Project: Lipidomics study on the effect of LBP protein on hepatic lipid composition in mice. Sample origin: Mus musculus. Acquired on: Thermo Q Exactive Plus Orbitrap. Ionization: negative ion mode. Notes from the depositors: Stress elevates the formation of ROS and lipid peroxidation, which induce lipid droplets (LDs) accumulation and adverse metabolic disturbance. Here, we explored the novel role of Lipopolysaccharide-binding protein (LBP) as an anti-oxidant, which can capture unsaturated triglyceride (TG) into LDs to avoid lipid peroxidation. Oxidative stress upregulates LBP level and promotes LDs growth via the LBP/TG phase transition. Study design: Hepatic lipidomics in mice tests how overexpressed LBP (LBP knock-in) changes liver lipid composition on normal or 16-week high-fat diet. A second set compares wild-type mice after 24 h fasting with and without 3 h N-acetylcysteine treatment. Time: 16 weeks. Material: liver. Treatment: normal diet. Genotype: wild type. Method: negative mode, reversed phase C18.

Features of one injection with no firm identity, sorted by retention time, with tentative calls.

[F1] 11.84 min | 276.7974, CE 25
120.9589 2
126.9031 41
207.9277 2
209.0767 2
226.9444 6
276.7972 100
Likely inorganic or metal-containing ion. A better scan would help confirm this.

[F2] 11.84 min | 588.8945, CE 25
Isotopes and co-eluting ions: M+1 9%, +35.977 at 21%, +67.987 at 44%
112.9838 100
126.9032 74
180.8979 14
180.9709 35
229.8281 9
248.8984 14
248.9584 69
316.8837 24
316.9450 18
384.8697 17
Likely inorganic or metal-containing ion.

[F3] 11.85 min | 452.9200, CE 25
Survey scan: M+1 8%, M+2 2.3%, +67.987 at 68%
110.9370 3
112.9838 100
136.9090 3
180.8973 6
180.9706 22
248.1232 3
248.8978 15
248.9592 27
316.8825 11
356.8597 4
Likely inorganic or metal-containing ion.
